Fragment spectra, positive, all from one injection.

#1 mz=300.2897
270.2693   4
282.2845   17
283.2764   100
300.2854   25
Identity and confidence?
Composition C18H38NO2+; not identified further. Much of the strong signal is not assigned to this ion. Retention time: 1349 s.

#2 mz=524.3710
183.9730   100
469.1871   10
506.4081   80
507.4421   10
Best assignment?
Tentative composition C26H55NO7P+. A better scan would help confirm this. Much of the strong signal is not assigned to this ion. Retention time: 1359 s.

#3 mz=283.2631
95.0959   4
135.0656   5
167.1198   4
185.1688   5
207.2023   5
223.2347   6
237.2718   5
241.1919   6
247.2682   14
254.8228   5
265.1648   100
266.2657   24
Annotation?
Composition C18H35O2+; not identified further. A better scan would help confirm this. Retention time: 1360 s.

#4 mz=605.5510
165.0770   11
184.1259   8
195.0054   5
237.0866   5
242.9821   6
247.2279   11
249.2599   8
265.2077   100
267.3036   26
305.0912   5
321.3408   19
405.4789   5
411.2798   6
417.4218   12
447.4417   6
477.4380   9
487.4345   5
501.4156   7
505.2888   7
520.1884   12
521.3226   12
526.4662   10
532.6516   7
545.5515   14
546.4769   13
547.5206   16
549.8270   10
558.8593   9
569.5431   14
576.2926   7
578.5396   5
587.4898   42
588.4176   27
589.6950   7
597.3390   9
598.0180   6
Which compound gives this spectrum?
Composition C39H73O4+; not identified further. A better scan would help confirm this. Retention time: 1362 s.

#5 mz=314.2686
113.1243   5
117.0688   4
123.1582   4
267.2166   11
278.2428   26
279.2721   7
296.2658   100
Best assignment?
Tentative composition C18H36NO3+. Much of the strong signal is not assigned to this ion. Retention time: 1363 s.

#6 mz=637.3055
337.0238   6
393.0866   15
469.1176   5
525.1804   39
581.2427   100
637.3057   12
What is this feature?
Tentative composition C33H51O8P2+. This ion alone may not settle the call. Retention time: 1365 s.
Annotated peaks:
  637.3057 = C33H51O8P2+ precursor
  581.2427 = C29H43O8P2+ loss of C4H8
  525.1804 = C25H35O8P2+ loss of C8H16
  469.1176 = C21H27O8P2+ loss of C12H24
  393.0866 = C15H23O8P2+
  337.0238 = C11H15O8P2+

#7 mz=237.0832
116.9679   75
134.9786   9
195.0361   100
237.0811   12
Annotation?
Probably not a sample metabolite as such: calcium adduct ion, CaC8H21O3S+. Retention time: 1368 s.

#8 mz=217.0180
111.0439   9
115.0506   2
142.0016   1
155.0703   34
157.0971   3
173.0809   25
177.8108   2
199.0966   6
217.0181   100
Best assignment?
By mass alone: 111.0439 C6H7O2+. No formula scored well. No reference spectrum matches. Retention time: 1385 s.

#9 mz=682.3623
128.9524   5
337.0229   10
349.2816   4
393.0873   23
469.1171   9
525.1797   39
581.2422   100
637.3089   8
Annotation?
Candidate ion formulas, none certain: C35H58NO8P2+ 0.20. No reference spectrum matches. Retention time: 1389 s.

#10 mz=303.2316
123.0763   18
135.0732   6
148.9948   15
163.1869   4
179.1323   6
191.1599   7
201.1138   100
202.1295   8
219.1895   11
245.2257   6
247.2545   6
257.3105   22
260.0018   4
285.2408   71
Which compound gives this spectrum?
Tentative composition C20H31O2+. A better scan would help confirm this. Much of the strong signal is not assigned to this ion. Retention time: 1394 s.

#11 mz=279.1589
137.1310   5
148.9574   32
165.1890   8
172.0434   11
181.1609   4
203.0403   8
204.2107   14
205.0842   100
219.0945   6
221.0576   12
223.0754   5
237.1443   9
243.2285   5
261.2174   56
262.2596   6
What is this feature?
Composition C16H23O4+; not identified further. A better scan would help confirm this. Retention time: 1395 s.

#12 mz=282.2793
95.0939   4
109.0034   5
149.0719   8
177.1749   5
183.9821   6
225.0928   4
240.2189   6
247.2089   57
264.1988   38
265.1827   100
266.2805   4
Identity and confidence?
Composition C18H36NO+; not identified further. A better scan would help confirm this. Much of the strong signal is not assigned to this ion. Retention time: 1401 s.

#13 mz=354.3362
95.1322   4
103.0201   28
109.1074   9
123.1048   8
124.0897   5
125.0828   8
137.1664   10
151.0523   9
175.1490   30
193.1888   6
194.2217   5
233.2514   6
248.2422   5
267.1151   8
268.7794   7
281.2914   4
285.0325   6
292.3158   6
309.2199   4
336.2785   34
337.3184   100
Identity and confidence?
Tentative composition C22H44NO2+. Retention time: 1410 s.

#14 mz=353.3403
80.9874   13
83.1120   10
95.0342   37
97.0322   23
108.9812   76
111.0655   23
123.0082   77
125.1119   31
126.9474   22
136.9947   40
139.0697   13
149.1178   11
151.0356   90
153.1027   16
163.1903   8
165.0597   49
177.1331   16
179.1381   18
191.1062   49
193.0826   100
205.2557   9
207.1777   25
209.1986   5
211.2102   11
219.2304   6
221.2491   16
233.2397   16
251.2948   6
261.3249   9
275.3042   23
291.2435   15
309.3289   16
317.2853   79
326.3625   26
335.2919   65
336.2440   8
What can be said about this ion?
Composition C23H45O2+; not identified further. A better scan would help confirm this. Much of the strong signal is not assigned to this ion. Retention time: 1415 s.

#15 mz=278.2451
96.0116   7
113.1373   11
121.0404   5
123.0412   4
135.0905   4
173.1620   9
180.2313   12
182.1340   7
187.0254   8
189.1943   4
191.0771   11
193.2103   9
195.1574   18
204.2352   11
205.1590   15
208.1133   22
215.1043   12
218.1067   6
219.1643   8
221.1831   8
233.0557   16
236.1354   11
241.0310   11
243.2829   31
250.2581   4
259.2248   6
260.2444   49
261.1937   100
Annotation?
Tentative composition C16H33NNaO+. This ion alone may not settle the call. Much of the strong signal is not assigned to this ion. Retention time: 1416 s.

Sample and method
Species: Homo sapiens
Mass spectrometer: LTQ Orbitrap Velos
Preparation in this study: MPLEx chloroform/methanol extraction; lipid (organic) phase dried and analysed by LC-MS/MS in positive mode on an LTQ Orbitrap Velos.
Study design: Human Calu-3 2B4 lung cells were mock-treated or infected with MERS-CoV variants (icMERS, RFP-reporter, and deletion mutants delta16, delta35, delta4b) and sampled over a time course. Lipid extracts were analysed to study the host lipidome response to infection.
Sample: material: Calu-3 2B4 cells; time: 0 hours; treatment: MERS-CoV delta35 mutant infection; method: lipidomics, positive mode
Title: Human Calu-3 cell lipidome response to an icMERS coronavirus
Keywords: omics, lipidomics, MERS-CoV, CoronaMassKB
